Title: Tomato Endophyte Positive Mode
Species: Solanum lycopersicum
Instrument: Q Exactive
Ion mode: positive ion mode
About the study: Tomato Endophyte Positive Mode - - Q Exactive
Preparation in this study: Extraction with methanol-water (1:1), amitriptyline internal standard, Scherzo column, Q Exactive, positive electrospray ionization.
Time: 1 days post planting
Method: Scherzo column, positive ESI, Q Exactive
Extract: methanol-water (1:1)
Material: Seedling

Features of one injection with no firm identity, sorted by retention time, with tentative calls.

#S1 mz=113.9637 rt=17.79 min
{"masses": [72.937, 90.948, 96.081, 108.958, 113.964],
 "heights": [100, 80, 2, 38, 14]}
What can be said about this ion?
Likely iron adduct ion: FeC2H4NO+.

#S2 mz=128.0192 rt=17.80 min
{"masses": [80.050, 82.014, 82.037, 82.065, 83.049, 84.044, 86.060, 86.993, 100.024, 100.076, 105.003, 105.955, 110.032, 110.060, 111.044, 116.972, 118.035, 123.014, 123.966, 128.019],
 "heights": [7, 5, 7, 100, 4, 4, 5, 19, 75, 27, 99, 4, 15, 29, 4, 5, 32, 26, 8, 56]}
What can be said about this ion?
Likely magnesium adduct ion: MgC3H6NO3+.

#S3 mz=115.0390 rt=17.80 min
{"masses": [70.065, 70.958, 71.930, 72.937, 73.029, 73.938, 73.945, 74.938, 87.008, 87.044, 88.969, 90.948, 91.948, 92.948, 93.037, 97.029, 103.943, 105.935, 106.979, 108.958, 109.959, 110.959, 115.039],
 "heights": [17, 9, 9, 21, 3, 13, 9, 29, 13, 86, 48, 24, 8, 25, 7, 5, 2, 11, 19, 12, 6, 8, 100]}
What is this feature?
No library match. Formula: undetermined. Losses from the precursor: CO to 87.044, C2H4 to 87.008. Fragments with one fitting formula: 97.029 C5H5O2+, 87.044 C4H7O2+, 87.008 C3H3O3+.

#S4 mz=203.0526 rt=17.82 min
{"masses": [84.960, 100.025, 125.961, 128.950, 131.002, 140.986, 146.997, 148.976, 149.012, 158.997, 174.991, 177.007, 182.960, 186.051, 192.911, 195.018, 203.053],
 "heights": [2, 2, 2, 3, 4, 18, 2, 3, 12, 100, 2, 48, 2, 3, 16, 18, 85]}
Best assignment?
Tentative composition C12H11OS+. This spectrum alone may not be enough to confirm it. Much of the strong signal is not assigned to this ion.

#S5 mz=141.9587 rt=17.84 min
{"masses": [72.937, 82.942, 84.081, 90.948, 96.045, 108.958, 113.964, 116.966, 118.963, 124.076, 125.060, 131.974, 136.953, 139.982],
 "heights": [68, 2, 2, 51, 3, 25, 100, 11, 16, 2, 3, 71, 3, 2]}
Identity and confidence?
Reads as inorganic or metal-containing ion.

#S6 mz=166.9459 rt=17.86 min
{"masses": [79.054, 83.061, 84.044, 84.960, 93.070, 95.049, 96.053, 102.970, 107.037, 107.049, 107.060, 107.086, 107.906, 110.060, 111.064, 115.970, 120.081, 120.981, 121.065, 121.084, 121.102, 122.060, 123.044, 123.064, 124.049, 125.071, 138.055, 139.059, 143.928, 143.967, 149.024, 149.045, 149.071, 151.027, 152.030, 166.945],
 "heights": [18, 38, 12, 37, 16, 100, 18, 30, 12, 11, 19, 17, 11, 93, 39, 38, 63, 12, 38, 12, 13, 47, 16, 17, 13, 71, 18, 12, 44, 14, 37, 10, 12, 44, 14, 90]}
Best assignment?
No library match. Formula: undetermined.

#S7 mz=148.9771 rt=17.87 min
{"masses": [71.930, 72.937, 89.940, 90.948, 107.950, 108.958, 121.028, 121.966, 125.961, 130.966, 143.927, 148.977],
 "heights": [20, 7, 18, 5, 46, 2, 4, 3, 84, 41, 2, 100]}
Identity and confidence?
Likely iron adduct ion: FeC2H7NO3+.

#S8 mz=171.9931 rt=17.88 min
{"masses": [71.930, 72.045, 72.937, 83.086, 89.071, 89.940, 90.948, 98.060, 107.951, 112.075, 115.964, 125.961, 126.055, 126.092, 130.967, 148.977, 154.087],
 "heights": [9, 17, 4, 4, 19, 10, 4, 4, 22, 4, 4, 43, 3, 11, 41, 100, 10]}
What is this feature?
Likely iron adduct ion: FeC4H8N2O2+.
